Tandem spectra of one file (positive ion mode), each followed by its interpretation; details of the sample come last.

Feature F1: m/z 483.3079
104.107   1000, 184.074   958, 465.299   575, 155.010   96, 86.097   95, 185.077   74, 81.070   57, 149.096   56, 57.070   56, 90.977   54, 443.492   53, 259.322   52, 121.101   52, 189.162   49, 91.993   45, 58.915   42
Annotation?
Losses from the precursor: H2O to 465.299. Small ions: 149.096 C10H13O+, 121.101 C9H13+, 104.107 C5H14NO+, 86.097 C5H12N+, 81.070 C6H9+, 57.070 C4H9+. It comes off at 5.9 min.

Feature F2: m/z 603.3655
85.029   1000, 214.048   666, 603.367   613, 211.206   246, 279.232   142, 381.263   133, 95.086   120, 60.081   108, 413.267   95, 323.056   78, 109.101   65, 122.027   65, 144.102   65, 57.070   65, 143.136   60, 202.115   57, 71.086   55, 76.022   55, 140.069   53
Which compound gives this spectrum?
Small ions: 144.102 C7H14NO2+, 109.101 C8H13+, 95.086 C7H11+, 85.029 C4H5O2+, 71.086 C5H11+, 60.081 C3H10N+, 57.070 C4H9+. It comes off at 5.9 min.

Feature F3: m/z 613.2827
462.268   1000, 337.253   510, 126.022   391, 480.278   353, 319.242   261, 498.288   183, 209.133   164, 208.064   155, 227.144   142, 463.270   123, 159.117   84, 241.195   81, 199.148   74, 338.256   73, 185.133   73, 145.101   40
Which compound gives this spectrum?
Composition C26H49N2O10S2+; not identified further. Likely class: Steroids and steroid derivatives. Confidence 0.99. It comes off at 5.9 min.
Peak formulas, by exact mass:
  241.195: C18H25+
  227.144: C16H19O+
  208.064: C7H14NO4S+
  199.148: C15H19+
  185.133: C14H17+
  159.117: C12H15+
  145.101: C11H13+
  126.022: C2H8NO3S+

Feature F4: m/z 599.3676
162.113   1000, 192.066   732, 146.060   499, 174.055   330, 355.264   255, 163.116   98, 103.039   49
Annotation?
Best ion formula, uncertain: C34H51N2O7+. Confidence 0.66. It comes off at 5.9 min.
Peak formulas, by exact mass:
  355.264: C24H35O2+
  192.066: C10H10NO3+
  174.055: C10H8NO2+
  162.113: C7H16NO3+
  146.060: C9H8NO+
  103.039: C4H7O3+
Ranked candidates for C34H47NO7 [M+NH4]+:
  CC(CCC(=O)O)C1CCC2C3C(O)CC4CC(OC(=O)CC5C(=O)Nc6ccccc65)CCC4(C)C3CC(O)C12C (in silico), p=0.21
  other, p=0.79

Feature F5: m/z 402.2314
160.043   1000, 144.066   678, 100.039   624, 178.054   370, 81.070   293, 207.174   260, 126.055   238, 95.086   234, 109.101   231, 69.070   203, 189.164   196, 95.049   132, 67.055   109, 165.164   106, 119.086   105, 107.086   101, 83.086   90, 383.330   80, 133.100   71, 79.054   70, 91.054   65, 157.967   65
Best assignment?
Best ion formula, uncertain: C20H36NO5S+. Confidence 0.70. It comes off at 5.9 min.
Peak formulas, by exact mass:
  207.174: C14H23O+
  189.164: C14H21+
  178.054: C6H12NO3S+
  165.164: C12H21+
  160.043: C6H10NO2S+
  144.066: C6H10NO3+
  126.055: C6H8NO2+
  119.086: C9H11+
  109.101: C8H13+
  107.086: C8H11+
  100.039: C4H6NO2+
  95.086: C7H11+
  95.049: C6H7O+
  91.054: C7H7+
  83.086: C6H11+
  81.070: C6H9+
  79.054: C6H7+
  69.070: C5H9+
  67.055: C5H7+

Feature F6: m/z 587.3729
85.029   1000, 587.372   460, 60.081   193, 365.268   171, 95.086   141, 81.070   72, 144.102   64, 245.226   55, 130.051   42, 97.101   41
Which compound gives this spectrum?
Small ions: 144.102 C7H14NO2+, 95.086 C7H11+, 85.029 C4H5O2+, 81.070 C6H9+, 60.081 C3H10N+. It comes off at 5.9 min.

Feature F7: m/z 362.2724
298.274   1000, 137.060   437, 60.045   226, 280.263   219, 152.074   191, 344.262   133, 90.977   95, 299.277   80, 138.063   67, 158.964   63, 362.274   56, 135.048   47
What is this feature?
Likely formula C19H39NO3S ([M+H]+, ion C19H40NO3S+). A better scan would help confirm this. Confidence 0.84. It comes off at 5.9 min.
Peak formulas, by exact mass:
  362.274: C19H40NO3S+ precursor
  344.262: C19H38NO2S+
  298.274: C18H36NO2+
  280.263: C18H34NO+
  152.074: C5H14NO2S+
  137.060: C8H9O2+
  135.048: C5H11O2S+
  60.045: C2H6NO+
Ranked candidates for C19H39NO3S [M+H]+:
  CCCCCCCCCCCCCC(=O)NC(CO)CCS(C)=O (in silico), p=0.15
  other, p=0.85

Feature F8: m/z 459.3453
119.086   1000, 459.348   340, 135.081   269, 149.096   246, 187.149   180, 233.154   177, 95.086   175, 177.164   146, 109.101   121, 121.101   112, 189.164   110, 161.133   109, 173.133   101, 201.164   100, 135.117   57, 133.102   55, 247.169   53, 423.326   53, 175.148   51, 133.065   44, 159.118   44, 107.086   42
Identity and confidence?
Best ion formula, uncertain: C29H47O4+. Confidence 0.80. It comes off at 5.9 min.
Peak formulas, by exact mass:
  459.348: C29H47O4+ precursor
  423.326: C29H43O2+
  247.169: C16H23O2+
  233.154: C15H21O2+
  201.164: C15H21+
  189.164: C14H21+
  187.149: C14H19+
  177.164: C13H21+
  175.148: C13H19+
  173.133: C13H17+
  161.133: C12H17+
  159.118: C12H15+
  149.096: C10H13O+
  135.117: C10H15+
  135.081: C9H11O+
  133.102: C10H13+
  133.065: C9H9O+
  121.101: C9H13+
  119.086: C9H11+
  109.101: C8H13+
  107.086: C8H11+
  95.086: C7H11+
